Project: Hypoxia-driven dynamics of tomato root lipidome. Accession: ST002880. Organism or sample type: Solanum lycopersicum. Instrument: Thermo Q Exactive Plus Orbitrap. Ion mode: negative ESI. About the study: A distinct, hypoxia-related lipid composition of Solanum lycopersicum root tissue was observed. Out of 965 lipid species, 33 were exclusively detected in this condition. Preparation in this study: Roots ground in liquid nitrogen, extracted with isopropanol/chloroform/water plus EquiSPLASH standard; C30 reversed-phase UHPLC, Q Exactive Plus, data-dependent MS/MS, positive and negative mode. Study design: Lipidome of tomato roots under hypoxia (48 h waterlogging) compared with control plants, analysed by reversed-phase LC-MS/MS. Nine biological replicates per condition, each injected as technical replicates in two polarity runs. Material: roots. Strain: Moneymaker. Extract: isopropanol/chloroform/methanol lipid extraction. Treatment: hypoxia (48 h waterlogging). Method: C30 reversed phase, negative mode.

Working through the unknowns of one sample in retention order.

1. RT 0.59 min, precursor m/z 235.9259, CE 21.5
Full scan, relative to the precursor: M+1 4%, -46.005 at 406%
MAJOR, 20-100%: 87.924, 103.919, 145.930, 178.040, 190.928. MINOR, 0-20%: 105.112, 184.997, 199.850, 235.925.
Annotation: Likely inorganic or metal-containing ion. Confidence 0.80.

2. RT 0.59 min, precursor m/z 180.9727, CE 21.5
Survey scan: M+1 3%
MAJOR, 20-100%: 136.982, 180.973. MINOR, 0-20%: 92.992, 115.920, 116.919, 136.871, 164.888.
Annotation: Likely inorganic or metal-containing ion. Confidence 0.80.

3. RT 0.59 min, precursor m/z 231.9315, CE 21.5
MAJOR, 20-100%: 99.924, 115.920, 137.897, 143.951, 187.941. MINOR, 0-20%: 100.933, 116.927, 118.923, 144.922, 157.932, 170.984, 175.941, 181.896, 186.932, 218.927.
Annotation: Likely inorganic or metal-containing ion. Confidence 0.80.

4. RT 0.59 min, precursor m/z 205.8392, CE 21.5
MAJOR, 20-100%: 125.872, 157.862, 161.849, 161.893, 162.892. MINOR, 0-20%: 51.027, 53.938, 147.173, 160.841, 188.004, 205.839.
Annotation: Likely inorganic or metal-containing ion. Confidence 0.80.

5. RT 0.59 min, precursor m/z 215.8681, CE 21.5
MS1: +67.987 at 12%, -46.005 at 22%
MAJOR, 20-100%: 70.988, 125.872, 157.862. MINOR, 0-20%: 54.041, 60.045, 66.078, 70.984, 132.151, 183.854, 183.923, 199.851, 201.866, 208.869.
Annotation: Likely inorganic or metal-containing ion. Confidence 0.80.

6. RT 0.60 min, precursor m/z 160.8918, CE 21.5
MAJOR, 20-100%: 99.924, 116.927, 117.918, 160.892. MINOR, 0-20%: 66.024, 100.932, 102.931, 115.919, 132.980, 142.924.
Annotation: Likely inorganic or metal-containing ion. Confidence 0.80. The spectrum may be mixed.

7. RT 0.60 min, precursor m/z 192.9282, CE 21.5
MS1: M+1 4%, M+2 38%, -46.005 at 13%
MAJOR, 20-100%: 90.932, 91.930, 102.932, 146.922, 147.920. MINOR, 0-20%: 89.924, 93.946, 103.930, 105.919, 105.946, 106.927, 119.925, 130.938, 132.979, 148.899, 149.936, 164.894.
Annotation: Likely inorganic or metal-containing ion. Confidence 0.80.

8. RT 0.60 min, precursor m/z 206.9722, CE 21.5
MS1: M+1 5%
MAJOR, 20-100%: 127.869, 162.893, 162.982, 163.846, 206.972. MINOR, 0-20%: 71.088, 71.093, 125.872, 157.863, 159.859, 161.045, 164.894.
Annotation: Likely inorganic or metal-containing ion. Confidence 0.80.

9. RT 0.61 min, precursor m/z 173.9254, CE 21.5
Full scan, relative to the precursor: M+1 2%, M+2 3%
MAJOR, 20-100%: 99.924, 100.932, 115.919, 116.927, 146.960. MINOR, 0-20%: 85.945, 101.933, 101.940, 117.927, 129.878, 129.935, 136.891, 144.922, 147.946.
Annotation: Likely inorganic or metal-containing ion. Confidence 0.80.

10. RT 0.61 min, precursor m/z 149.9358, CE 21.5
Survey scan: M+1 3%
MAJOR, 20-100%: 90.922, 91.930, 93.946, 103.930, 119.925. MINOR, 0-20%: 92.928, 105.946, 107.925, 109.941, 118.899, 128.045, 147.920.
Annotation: Likely inorganic or metal-containing ion. Confidence 0.80.

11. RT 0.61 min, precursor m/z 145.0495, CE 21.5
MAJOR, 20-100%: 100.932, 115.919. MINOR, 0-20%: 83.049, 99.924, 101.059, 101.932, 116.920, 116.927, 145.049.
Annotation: Likely inorganic or metal-containing ion. Confidence 0.80. The spectrum may be mixed.

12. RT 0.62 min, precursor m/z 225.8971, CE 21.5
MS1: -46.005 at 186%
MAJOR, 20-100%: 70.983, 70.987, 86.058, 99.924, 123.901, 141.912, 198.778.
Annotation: Likely inorganic or metal-containing ion. This scan alone may not settle the call. Confidence 0.78.

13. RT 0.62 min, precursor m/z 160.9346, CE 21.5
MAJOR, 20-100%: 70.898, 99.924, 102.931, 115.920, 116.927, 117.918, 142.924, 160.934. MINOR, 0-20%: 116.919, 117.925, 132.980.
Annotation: Likely inorganic or metal-containing ion. Confidence 0.80. The spectrum may be mixed.

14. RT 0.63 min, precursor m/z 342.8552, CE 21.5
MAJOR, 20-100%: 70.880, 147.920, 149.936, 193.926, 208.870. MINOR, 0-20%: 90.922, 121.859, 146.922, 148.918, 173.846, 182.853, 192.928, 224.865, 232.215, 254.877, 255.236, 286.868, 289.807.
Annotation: Likely inorganic or metal-containing ion. Confidence 0.80.

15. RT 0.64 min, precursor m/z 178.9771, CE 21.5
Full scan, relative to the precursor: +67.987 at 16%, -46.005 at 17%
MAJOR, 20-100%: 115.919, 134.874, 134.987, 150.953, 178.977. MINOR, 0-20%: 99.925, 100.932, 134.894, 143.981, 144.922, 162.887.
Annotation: Likely inorganic or metal-containing ion. Confidence 0.80.

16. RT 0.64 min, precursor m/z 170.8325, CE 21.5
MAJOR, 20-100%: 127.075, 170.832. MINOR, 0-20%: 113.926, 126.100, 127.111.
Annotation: Likely inorganic or metal-containing ion. This scan alone may not settle the call. Confidence 0.78. The spectrum may be mixed.

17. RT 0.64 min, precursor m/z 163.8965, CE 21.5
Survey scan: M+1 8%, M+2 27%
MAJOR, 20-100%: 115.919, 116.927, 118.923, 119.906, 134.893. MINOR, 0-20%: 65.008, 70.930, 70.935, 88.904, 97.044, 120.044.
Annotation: Likely inorganic or metal-containing ion. Confidence 0.80.

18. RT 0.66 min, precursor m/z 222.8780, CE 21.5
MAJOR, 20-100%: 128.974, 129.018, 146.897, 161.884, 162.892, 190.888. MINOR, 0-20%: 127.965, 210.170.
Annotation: Likely inorganic or metal-containing ion. Confidence 0.80.

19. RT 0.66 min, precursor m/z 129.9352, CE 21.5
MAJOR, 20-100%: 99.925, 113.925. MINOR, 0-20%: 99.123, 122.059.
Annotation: Likely inorganic or metal-containing ion. Confidence 0.65.

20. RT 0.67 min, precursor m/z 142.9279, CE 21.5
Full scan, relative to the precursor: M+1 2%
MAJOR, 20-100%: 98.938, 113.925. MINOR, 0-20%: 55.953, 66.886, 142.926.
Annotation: Likely inorganic or metal-containing ion. Confidence 0.65.

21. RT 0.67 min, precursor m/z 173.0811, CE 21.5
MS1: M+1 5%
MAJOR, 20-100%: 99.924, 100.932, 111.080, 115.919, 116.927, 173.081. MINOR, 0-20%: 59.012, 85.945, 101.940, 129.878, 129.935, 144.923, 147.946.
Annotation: Likely inorganic or metal-containing ion. Confidence 0.80.

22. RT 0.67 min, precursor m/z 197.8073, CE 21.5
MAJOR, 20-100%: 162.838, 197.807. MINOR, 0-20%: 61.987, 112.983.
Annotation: Likely inorganic or metal-containing ion. This scan alone may not settle the call. Confidence 0.73.
